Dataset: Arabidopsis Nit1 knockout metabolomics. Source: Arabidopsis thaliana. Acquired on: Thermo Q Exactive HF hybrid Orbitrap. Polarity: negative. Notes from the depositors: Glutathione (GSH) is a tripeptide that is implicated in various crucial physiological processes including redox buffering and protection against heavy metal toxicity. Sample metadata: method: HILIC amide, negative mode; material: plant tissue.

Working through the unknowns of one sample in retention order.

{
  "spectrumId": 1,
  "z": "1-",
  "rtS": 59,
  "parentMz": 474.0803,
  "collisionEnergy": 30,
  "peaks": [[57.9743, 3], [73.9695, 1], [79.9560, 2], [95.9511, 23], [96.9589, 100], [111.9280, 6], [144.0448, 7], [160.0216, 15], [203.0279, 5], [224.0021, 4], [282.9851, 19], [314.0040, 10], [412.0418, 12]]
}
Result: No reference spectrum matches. Candidate ion formulas, none certain: C21H20N3O6S2- 0.11.

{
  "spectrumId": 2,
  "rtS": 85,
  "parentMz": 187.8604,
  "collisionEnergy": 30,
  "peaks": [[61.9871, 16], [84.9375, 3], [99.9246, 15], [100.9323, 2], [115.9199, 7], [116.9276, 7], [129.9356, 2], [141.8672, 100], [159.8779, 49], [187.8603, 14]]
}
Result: Likely inorganic or metal-containing ion.

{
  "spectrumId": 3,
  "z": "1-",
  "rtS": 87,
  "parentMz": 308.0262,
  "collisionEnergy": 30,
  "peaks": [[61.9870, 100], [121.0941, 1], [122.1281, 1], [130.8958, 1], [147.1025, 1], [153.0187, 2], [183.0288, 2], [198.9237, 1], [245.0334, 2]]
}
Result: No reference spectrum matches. Candidate ion formulas, none certain: C10H14NO6S2- 0.45.

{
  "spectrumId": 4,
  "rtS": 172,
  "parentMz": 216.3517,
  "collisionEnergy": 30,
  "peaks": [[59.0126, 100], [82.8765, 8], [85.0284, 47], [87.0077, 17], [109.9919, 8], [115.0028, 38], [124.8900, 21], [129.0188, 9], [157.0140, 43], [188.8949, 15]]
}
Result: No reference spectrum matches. No formula scored well.

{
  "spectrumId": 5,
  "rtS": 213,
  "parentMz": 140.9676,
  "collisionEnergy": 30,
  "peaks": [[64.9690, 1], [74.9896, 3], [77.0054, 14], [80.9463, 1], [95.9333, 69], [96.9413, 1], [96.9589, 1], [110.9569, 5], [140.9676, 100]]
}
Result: Likely inorganic or metal-containing ion.

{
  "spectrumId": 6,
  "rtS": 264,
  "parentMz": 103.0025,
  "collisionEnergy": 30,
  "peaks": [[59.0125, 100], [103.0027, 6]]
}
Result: Best ion formula, uncertain: C3H3O4-. Possibly formed in the source.
Peak formulas, by exact mass: 59.0125 C2H3O2- (loss of CO2); 103.0027 C3H3O4- (precursor)

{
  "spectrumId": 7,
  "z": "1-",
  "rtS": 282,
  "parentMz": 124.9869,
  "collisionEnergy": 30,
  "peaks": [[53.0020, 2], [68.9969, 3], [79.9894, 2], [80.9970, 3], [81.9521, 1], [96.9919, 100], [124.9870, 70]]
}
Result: Likely formula C5H2O4 ([M-H]-, ion C5HO4-).
Candidates for C5H2O4 [M-H]-, with the chance of each: 0.16 4,5-dioxofuran-3-carbaldehyde, O=CC1=COC(=O)C1=O; 0.84 not listed
Peak formulas, by exact mass: 96.9919 C4HO3- (loss of CO); 124.9870 C5HO4- (precursor)

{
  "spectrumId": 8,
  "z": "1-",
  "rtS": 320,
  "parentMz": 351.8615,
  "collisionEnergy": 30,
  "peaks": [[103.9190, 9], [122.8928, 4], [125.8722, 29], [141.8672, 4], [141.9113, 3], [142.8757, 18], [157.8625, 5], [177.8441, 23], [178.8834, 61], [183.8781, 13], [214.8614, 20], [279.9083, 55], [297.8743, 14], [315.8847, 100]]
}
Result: Likely inorganic or metal-containing ion.

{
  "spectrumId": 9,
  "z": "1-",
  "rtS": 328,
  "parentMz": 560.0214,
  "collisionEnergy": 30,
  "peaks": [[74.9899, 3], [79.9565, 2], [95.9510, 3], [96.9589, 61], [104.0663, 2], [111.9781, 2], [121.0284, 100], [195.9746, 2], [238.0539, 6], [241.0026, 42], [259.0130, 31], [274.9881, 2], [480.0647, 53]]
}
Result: Likely formula C17H23NO14S3 ([M-H]-, ion C17H22NO14S3-).
Peak formulas, by exact mass: 96.9589 HO4S-; 121.0284 C7H5O2-

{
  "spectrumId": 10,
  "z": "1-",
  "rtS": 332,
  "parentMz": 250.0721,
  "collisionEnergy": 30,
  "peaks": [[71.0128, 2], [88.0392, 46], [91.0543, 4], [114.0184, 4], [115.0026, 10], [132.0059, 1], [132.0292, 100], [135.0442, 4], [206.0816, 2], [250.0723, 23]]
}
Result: Likely Phenylacetylaspartic acid, O=C(O)CC(NC(=O)Cc1ccccc1)C(=O)O (C12H13NO5, [M-H]-).
Candidates for C12H13NO5 [M-H]-, with the chance of each: 0.85 Phenylacetylaspartic acid, O=C(O)CC(NC(=O)Cc1ccccc1)C(=O)O; 0.15 not listed
Peak formulas, by exact mass: 88.0392 C3H6NO2-; 91.0543 C7H7-; 115.0026 C4H3O4-; 132.0292 C4H6NO4-; 250.0723 C12H12NO5- (precursor)

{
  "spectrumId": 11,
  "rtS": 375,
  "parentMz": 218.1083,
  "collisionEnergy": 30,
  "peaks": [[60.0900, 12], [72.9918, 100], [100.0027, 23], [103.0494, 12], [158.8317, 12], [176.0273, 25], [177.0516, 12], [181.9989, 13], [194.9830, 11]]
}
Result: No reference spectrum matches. No formula scored well.

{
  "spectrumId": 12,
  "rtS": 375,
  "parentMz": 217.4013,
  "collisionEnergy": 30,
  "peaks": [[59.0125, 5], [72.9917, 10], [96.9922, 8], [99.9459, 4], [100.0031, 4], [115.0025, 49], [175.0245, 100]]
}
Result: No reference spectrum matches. No formula scored well.

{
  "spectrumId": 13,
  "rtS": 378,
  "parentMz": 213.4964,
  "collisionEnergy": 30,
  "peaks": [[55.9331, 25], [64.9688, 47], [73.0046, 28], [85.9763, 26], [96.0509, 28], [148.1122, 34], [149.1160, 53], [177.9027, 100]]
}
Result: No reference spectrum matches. No formula scored well.

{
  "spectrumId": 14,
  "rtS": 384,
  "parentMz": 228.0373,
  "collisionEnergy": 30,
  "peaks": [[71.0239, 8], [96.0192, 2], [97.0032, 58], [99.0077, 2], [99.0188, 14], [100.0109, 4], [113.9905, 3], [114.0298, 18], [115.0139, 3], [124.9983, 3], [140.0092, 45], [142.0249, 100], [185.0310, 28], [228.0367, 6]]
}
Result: Best ion formula, uncertain: C6H6N5O5-.
Peak formulas, by exact mass: 71.0239 C2H3N2O-; 97.0032 C3HN2O2-; 99.0188 C3H3N2O2-; 114.0298 C3H4N3O2-; 140.0092 C4H2N3O3- (loss of C2H4N2O2); 142.0249 C4H4N3O3- (loss of C2H2N2O2); 185.0310 C5H5N4O4- (loss of HNCO); 228.0367 C6H6N5O5- (precursor)

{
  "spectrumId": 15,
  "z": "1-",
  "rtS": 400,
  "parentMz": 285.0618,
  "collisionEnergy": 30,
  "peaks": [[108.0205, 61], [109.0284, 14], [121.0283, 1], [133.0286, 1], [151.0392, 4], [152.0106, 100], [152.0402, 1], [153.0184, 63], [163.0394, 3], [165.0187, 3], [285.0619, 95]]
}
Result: Tentatively O=C(O)c1cc(OC2OCC(O)C(O)C2O)ccc1O or a related isomer (C12H14O8, [M-H]-).
Candidates for C12H14O8 [M-H]-, with the chance of each: 0.41 O=C(O)c1cc(OC2OCC(O)C(O)C2O)ccc1O; 0.04 2,3-dihydroxybenzoic acid, O=C(O)c1cccc(OC2OCC(O)C(O)C2O)c1O; 0.55 not listed
Peak formulas, by exact mass: 109.0284 C6H5O2-; 153.0184 C7H5O4-; 285.0619 C12H13O8- (precursor)

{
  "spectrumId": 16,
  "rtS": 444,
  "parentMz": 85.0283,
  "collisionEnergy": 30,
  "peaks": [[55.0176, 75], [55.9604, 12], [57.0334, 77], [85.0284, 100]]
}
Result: Best ion formula, uncertain: C4H5O2-.
Peak formulas, by exact mass: 55.0176 C3H3O- (loss of CH2O); 57.0334 C3H5O- (loss of CO); 85.0284 C4H5O2- (precursor)

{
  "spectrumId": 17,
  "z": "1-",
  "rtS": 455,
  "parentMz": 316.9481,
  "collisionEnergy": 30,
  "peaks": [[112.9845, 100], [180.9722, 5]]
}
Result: Likely salt cluster ion: C5HO6F6Na2-.

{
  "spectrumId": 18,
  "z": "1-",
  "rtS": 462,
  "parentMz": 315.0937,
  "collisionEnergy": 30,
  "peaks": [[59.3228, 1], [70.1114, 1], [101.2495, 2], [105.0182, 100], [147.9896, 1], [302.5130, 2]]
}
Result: Best ion formula, uncertain: C10H19O11-. A better scan would help confirm this.
Peak formulas, by exact mass: 105.0182 C3H5O4-

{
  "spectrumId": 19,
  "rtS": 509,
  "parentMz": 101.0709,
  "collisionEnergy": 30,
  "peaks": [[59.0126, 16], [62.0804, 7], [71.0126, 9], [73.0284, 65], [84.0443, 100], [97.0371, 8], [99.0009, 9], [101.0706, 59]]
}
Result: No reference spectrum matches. No formula scored well. Losses from the precursor: NH3 to 84.0443.

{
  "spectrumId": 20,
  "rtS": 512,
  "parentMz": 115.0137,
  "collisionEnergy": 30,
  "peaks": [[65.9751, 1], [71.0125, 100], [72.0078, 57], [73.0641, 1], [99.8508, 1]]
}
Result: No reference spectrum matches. Candidate ion formulas, none certain: C3H3N2O3- 0.66. If right, neutral C3H4N2O3, [M-H]-. Losses from the precursor: HNCO to 72.0078. Low-mass fragments fit 72.0078 C2H2NO2-, 71.0125 C3H3O2-. The spectrum may be mixed.

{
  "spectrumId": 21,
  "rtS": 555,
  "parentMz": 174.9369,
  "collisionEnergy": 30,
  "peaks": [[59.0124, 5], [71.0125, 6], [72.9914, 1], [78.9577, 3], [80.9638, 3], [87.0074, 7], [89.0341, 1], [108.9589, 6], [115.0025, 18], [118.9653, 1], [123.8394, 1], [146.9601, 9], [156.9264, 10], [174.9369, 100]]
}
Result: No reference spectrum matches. No formula scored well.

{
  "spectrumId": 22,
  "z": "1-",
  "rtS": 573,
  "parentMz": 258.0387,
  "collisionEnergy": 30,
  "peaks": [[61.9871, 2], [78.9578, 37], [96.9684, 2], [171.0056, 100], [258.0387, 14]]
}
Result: [M-H]- of C6H14NO8P; best candidate, uncertain: glycero-3-phosphoserine, NC(COP(=O)(O)OCC(O)CO)C(=O)O. Class: Glycerophospholipids.
Candidates for C6H14NO8P [M-H]-, with the chance of each: 0.64 glycero-3-phosphoserine, NC(COP(=O)(O)OCC(O)CO)C(=O)O; 0.05 NC(COP(=O)(O)OC(CO)CO)C(=O)O; 0.31 not listed
Peak formulas, by exact mass: 78.9578 O3P-; 171.0056 C3H8O6P- (loss of C3H5NO2); 258.0387 C6H13NO8P- (precursor)

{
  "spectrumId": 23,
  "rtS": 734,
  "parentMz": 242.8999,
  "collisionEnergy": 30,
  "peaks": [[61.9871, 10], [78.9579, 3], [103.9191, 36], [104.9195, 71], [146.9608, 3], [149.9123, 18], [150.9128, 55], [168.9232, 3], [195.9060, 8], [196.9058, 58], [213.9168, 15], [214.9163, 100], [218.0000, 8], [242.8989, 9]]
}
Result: Likely inorganic or metal-containing ion.
